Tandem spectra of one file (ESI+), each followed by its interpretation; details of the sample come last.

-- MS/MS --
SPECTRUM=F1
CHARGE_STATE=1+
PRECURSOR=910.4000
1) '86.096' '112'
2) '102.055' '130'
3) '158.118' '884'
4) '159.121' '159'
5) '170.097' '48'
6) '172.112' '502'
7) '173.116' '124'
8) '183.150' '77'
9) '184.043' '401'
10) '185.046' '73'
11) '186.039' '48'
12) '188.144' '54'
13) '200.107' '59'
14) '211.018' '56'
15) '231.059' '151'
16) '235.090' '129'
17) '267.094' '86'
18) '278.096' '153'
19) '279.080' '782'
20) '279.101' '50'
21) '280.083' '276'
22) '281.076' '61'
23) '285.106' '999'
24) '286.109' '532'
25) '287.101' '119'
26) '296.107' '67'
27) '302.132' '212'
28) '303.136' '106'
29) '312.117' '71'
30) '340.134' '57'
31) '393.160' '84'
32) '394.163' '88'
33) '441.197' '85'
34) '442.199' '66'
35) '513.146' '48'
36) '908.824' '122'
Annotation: By mass alone: 172.112 C12H14N+, 158.118 C8H16NO2+, 102.055 C4H8NO2+, 86.096 C5H12N+. No confident formula. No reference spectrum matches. RT = 7.8 min

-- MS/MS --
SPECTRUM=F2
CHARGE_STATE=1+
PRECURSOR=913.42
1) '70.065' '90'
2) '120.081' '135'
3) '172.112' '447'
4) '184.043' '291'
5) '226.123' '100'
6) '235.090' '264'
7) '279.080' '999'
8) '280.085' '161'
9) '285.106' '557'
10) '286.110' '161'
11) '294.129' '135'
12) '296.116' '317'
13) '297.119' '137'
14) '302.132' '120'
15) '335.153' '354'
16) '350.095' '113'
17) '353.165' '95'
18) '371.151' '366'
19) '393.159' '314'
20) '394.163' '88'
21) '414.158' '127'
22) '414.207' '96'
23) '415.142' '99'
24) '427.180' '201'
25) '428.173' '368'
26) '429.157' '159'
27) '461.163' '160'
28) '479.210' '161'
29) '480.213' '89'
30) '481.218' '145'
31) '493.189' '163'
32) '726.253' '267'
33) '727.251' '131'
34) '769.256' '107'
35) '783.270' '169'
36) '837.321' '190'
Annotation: By mass alone: 172.112 C12H14N+, 120.081 C8H10N+, 70.065 C4H8N+. No confident formula. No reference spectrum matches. RT = 7.8 min

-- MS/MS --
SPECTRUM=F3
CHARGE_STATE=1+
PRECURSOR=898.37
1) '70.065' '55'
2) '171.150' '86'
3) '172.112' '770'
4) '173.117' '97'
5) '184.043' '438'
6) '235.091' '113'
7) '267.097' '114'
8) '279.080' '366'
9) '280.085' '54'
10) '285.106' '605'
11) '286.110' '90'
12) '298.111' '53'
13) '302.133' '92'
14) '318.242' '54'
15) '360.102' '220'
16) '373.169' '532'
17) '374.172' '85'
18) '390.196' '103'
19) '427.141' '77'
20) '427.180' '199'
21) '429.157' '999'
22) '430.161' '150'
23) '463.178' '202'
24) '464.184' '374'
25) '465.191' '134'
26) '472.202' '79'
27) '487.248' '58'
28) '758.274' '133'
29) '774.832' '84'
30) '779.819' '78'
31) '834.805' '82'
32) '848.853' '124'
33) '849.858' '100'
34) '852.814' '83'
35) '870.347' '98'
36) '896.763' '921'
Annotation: By mass alone: 172.112 C12H14N+, 70.065 C4H8N+. No confident formula. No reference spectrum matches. RT = 7.8 min

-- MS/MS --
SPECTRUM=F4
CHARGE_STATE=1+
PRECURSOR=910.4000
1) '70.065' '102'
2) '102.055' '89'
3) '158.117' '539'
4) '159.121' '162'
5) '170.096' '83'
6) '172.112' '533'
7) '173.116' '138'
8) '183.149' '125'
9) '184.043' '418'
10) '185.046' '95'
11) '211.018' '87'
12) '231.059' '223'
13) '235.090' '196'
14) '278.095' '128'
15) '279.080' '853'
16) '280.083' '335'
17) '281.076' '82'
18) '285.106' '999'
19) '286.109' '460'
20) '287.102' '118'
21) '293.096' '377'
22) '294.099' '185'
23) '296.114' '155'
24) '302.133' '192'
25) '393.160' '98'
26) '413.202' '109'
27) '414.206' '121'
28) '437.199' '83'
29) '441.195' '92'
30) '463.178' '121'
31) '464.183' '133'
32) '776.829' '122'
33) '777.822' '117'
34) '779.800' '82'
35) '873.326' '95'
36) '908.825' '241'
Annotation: By mass alone: 172.112 C12H14N+, 170.096 C12H12N+, 158.117 C8H16NO2+, 102.055 C4H8NO2+, 70.065 C4H8N+. No confident formula. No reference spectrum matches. RT = 7.9 min

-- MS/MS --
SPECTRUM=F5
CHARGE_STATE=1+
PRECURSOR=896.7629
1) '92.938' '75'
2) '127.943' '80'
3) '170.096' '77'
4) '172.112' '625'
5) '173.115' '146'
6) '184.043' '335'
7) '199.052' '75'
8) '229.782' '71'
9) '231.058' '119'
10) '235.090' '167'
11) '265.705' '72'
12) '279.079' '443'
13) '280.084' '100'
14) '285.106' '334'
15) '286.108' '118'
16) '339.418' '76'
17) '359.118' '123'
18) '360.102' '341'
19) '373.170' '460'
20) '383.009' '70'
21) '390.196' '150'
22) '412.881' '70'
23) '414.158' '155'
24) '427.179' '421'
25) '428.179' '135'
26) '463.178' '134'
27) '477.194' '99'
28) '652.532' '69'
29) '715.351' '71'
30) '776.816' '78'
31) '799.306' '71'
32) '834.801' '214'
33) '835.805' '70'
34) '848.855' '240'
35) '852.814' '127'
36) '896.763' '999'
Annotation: By mass alone: 172.112 C12H14N+, 170.096 C12H12N+. No confident formula. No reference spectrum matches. RT = 7.9 min

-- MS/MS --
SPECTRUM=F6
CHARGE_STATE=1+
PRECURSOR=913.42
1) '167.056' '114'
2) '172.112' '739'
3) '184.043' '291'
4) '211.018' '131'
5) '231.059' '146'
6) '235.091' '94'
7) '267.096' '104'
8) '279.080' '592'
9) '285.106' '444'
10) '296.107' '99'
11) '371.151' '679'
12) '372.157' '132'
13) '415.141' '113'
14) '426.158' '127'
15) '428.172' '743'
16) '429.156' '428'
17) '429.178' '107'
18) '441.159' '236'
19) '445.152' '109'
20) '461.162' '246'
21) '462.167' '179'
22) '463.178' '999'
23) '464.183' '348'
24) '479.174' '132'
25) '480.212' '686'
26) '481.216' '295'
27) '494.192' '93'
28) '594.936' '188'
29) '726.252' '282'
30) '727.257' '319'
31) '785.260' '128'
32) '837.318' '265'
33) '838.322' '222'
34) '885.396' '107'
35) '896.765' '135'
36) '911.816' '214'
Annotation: By mass alone: 172.112 C12H14N+, 167.056 C6H7N4O2+. No confident formula. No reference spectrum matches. RT = 7.9 min

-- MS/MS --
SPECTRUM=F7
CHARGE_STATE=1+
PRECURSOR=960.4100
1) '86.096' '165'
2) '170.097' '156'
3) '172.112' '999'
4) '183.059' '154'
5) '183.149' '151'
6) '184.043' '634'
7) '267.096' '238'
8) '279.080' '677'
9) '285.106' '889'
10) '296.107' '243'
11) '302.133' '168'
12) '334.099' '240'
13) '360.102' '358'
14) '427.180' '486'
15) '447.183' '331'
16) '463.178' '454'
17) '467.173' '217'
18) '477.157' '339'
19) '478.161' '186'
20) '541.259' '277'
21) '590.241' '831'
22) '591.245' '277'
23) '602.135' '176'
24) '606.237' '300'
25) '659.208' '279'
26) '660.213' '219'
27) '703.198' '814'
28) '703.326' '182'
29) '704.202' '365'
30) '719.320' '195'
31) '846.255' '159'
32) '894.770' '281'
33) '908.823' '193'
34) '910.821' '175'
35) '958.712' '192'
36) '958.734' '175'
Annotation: By mass alone: 172.112 C12H14N+, 170.097 C12H12N+, 86.096 C5H12N+. Commonly read as 86.096 (leucine or isoleucine immonium), though other structures fit. No confident formula. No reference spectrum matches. RT = 7.9 min

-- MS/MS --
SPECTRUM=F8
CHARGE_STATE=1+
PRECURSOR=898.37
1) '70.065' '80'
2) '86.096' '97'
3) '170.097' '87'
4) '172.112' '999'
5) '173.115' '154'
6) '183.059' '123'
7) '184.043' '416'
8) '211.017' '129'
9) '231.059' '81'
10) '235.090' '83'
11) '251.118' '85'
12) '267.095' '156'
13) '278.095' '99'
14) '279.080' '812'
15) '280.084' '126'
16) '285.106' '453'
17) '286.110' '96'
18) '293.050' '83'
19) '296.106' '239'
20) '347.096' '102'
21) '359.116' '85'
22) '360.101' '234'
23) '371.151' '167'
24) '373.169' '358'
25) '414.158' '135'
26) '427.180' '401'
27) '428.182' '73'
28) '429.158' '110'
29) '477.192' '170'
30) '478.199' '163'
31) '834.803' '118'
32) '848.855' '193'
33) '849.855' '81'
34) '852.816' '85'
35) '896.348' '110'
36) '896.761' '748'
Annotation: By mass alone: 172.112 C12H14N+, 170.097 C12H12N+, 86.096 C5H12N+, 70.065 C4H8N+. No confident formula. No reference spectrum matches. RT = 7.9 min

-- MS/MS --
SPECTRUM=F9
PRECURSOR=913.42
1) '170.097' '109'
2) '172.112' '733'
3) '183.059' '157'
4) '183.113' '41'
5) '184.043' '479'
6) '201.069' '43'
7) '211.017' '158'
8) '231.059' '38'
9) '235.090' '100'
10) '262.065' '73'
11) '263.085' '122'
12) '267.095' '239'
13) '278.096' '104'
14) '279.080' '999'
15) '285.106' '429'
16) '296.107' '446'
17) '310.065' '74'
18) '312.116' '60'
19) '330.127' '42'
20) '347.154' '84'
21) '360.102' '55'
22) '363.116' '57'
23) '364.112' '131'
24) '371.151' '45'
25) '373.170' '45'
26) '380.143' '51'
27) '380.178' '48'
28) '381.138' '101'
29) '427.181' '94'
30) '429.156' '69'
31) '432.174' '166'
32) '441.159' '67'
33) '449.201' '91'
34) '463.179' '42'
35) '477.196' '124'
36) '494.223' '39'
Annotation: By mass alone: 172.112 C12H14N+, 170.097 C12H12N+. No confident formula. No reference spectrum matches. RT = 7.9 min

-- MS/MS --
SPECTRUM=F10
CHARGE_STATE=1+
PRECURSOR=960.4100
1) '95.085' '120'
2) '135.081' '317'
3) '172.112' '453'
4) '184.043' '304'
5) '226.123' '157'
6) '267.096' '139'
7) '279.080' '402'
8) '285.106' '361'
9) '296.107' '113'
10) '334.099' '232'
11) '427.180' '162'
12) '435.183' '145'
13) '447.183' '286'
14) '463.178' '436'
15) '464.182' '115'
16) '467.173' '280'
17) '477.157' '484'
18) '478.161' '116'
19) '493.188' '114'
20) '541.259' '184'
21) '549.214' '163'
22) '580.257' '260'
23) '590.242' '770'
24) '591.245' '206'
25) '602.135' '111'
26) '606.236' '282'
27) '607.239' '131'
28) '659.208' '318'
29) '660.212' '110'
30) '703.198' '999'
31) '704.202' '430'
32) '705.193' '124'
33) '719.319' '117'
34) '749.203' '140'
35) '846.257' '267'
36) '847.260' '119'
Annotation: By mass alone: 172.112 C12H14N+, 135.081 C9H11O+, 95.085 C7H11+. No confident formula. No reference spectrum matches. RT = 8.0 min

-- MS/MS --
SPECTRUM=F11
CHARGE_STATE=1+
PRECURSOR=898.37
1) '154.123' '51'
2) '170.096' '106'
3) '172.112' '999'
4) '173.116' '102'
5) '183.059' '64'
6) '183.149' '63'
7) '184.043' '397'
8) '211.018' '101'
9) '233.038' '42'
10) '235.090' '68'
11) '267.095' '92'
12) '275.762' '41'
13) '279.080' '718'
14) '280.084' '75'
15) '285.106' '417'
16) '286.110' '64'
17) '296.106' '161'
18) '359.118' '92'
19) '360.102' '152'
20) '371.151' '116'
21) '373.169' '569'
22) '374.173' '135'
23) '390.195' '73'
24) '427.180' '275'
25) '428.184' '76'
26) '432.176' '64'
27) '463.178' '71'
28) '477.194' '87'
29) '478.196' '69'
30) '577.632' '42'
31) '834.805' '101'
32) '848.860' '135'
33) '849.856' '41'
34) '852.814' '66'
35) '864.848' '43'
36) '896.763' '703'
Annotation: By mass alone: 172.112 C12H14N+, 170.096 C12H12N+, 154.123 C9H16NO+. No confident formula. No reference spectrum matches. RT = 8.0 min

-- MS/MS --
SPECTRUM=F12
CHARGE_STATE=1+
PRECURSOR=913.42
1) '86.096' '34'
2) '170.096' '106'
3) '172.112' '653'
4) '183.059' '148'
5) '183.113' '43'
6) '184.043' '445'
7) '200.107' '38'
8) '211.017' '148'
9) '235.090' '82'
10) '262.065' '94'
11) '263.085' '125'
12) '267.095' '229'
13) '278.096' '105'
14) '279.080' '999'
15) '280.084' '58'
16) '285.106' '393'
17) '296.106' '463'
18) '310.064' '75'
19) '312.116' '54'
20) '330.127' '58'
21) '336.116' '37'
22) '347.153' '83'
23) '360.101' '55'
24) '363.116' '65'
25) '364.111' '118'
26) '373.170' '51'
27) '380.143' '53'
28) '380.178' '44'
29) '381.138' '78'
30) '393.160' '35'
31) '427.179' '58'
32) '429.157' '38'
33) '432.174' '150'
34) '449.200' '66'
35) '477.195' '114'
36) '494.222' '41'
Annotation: By mass alone: 172.112 C12H14N+, 170.096 C12H12N+. No confident formula. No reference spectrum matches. RT = 8.0 min

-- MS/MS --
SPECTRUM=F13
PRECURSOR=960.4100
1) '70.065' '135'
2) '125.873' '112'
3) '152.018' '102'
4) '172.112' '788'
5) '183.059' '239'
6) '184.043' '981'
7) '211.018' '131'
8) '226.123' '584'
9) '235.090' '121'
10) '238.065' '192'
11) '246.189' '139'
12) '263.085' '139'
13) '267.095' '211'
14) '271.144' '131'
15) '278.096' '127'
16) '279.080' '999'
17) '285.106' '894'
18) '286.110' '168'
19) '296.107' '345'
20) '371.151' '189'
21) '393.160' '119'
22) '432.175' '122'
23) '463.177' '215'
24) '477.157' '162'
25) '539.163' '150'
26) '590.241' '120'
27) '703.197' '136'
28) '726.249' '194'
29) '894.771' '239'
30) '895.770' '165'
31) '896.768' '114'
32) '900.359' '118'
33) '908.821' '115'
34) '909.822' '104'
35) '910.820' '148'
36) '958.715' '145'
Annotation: By mass alone: 172.112 C12H14N+, 70.065 C4H8N+. No confident formula. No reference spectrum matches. RT = 8.0 min

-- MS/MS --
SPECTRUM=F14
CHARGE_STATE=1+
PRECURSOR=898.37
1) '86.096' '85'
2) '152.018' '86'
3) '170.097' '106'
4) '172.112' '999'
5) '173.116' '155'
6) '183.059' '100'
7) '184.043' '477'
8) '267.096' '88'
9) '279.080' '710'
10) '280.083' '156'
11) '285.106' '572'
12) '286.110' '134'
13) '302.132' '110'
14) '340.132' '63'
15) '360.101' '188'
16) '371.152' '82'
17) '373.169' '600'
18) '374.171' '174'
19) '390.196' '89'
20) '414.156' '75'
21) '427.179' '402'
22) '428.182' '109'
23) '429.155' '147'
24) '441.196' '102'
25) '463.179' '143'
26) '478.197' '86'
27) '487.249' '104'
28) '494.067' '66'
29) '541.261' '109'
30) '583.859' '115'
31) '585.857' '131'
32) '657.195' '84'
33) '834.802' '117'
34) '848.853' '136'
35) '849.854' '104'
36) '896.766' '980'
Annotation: By mass alone: 172.112 C12H14N+, 170.097 C12H12N+, 86.096 C5H12N+. No confident formula. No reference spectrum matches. RT = 8.0 min

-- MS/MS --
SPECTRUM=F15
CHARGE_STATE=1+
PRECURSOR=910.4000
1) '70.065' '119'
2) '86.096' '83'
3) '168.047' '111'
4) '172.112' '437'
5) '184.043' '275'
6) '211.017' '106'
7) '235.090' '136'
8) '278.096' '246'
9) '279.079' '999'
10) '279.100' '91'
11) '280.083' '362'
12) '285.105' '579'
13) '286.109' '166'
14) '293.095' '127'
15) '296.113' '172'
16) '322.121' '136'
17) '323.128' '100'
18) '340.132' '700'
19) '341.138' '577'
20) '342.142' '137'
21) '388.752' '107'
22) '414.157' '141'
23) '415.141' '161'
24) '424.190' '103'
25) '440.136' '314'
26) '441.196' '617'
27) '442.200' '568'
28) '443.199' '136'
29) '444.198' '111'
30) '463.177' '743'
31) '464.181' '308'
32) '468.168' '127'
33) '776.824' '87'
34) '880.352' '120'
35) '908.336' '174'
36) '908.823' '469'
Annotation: By mass alone: 172.112 C12H14N+, 86.096 C5H12N+, 70.065 C4H8N+. No confident formula. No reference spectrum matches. RT = 8.0 min

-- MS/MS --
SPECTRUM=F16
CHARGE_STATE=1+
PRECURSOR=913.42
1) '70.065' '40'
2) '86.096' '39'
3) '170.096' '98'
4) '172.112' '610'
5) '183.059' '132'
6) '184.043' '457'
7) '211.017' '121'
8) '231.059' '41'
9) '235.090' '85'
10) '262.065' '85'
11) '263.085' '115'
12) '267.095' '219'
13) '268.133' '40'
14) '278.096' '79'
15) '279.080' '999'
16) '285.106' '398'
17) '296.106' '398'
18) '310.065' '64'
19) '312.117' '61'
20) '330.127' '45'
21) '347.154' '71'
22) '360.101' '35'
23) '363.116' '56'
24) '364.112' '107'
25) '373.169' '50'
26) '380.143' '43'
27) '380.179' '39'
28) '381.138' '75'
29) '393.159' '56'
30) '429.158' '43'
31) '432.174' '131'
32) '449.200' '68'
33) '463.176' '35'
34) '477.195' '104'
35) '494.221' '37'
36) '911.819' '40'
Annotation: By mass alone: 172.112 C12H14N+, 170.096 C12H12N+. No confident formula. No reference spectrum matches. RT = 8.0 min

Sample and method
Species: Cyanobacteria
MS platform: LTQ Orbitrap Elite
Preparation in this study: LTQ Orbitrap Elite, high-resolution Orbitrap readout; targeted and DDA MS2 and MS3 with HCD and CID fragmentation.
Method: targeted MS2
Material: toronamide
Run type: standard
Study: Toronamide high-resolution MS2 and MS3
Tags: Toronamide, MS3, Fragmentation Trees
